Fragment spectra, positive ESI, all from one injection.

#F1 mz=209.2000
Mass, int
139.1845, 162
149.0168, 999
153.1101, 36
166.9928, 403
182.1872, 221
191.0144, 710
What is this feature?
The ion is C13H25N2+. A better scan would help confirm this. Some main peaks are unassigned, so the spectrum may be mixed. RT 1651 s.

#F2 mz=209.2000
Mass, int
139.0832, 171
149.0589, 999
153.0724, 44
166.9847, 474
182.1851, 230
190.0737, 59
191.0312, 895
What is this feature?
The ion is C13H25N2+. A better scan would help confirm this. Some main peaks are unassigned, so the spectrum may be mixed. RT 1681 s.

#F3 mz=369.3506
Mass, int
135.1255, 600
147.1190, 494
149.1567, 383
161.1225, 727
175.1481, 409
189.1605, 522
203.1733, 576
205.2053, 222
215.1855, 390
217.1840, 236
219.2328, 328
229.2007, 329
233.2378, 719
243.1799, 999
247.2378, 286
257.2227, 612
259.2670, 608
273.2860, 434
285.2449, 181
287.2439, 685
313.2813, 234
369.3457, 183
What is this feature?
The ion is C27H45+. A better scan would help confirm this. Some main peaks are unassigned, so the spectrum may be mixed. RT 1636 s.

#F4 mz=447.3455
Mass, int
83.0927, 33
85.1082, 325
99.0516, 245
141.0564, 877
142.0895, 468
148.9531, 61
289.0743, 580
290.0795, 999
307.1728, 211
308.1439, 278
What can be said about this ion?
Tentative composition C28H47O4+. A better scan would help confirm this. Some main peaks are unassigned, so the spectrum may be mixed. RT 1663 s.

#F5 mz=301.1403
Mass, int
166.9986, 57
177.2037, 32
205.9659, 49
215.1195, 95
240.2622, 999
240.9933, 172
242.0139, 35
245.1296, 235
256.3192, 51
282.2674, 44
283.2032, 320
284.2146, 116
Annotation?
Tentative composition C16H22NaO4+. A better scan would help confirm this. RT 1650 s.

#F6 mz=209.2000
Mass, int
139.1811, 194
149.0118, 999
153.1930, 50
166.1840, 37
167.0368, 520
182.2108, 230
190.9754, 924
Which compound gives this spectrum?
The ion is C13H25N2+. A better scan would help confirm this. Some main peaks are unassigned, so the spectrum may be mixed. RT 1632 s.

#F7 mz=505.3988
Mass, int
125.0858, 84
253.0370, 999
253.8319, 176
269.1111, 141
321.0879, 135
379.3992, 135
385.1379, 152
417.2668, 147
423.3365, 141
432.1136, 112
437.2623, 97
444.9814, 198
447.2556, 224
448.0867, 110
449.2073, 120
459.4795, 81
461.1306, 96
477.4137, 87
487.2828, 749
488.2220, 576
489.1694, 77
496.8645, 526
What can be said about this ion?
Tentative composition C30H53N2O4+. A better scan would help confirm this. RT 1673 s.

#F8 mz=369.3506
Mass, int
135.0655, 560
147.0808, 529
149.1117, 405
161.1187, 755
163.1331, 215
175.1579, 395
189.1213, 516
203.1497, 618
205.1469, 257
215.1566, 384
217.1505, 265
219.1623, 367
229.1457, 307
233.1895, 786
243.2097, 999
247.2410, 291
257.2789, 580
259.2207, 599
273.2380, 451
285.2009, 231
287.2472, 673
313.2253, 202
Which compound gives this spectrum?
Tentative composition C27H45+. A better scan would help confirm this. Some main peaks are unassigned, so the spectrum may be mixed. RT 1677 s.

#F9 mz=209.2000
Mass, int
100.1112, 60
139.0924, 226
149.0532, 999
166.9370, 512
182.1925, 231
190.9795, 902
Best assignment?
The ion is C13H25N2+. A better scan would help confirm this. Some main peaks are unassigned, so the spectrum may be mixed. RT 1661 s.

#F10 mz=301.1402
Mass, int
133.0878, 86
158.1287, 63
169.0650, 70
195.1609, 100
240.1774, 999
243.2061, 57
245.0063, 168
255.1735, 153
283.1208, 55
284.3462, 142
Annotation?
Tentative composition C16H22NaO4+. A better scan would help confirm this. RT 1670 s.

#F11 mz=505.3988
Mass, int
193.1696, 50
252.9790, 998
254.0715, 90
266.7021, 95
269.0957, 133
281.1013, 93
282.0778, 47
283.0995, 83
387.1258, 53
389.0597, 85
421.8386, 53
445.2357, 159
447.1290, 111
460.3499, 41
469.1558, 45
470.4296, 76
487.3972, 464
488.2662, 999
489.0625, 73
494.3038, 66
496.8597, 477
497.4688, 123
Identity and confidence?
Tentative composition C30H53N2O4+. A better scan would help confirm this. Some main peaks are unassigned, so the spectrum may be mixed. RT 1626 s.

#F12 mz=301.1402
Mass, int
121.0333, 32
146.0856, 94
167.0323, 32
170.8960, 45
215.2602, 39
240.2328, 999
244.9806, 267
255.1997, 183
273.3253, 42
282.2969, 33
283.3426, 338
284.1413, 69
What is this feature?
The ion is C16H22NaO4+. This ion alone may not settle the call. RT 1688 s.

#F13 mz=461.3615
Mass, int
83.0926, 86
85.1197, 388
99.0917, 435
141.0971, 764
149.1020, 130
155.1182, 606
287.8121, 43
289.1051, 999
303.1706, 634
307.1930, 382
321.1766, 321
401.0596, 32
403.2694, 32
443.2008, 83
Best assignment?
Tentative composition C29H49O4+. A better scan would help confirm this. Some main peaks are unassigned, so the spectrum may be mixed. RT 1659 s.

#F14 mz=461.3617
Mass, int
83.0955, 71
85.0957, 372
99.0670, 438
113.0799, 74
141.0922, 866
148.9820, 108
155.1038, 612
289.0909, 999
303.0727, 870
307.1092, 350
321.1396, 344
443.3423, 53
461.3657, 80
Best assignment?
Tentative composition C29H49O4+. A better scan would help confirm this. Some main peaks are unassigned, so the spectrum may be mixed. RT 1639 s.

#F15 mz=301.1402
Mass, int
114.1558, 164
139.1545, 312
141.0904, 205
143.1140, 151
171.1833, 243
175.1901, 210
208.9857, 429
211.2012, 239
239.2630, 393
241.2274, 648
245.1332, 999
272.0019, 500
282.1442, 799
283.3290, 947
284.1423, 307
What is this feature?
Tentative composition C16H22NaO4+. A better scan would help confirm this. RT 1660 s.

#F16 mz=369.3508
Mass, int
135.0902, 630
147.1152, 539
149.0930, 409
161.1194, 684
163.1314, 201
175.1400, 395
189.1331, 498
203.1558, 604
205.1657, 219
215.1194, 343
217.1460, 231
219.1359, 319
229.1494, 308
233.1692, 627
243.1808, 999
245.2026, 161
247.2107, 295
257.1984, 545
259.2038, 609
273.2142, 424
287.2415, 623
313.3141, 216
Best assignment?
The ion is C27H45+. A better scan would help confirm this. Some main peaks are unassigned, so the spectrum may be mixed. RT 1667 s.

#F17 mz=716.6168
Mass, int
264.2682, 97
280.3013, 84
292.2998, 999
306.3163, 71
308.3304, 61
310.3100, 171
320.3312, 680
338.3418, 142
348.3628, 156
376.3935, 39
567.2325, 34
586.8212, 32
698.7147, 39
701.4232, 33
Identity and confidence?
Ranked ion formulas (unconfirmed): C45H82NO5+ (77% of fragment height). RT 1629 s.

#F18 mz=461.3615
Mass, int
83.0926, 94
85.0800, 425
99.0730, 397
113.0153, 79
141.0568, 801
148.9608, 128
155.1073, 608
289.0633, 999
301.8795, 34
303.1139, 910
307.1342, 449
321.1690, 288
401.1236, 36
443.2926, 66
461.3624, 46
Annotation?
Tentative composition C29H49O4+. This ion alone may not settle the call. Some main peaks are unassigned, so the spectrum may be mixed. RT 1675 s.

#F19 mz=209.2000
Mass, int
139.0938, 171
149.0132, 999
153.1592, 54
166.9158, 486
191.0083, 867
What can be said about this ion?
Tentative composition C13H25N2+. A better scan would help confirm this. Some main peaks are unassigned, so the spectrum may be mixed. RT 1641 s.

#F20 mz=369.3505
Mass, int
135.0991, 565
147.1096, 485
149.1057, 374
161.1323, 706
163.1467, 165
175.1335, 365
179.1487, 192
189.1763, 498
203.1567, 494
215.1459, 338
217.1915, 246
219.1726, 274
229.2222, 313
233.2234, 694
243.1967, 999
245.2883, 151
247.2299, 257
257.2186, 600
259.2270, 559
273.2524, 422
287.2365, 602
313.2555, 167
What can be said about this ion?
Tentative composition C27H45+. A better scan would help confirm this. Some main peaks are unassigned, so the spectrum may be mixed. RT 1685 s.

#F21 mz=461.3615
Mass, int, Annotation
114.1276, 163, 
115.1339, 282, 
149.0233, 999, C8H5O3+
161.1395, 338, 
What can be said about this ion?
Tentative composition C29H49O4+. A better scan would help confirm this. RT 1647 s.

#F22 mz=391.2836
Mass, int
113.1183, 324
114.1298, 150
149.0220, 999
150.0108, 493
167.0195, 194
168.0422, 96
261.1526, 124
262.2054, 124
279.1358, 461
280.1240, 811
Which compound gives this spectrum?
Tentative composition C24H39O4+. Some main peaks are unassigned, so the spectrum may be mixed. RT 1651 s.

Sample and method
Instrument: LTQ Velos ETD
Preparation in this study: Modified Folch (MPLEx) extraction of 200 µL CSF; lipids reconstituted in methanol, CSH C18 UPLC, Velos-ETD Orbitrap, positive mode, HCD and CID fragmentation.
Run type: pooled QC
Method: lipidomics LC-MS/MS positive mode
Study: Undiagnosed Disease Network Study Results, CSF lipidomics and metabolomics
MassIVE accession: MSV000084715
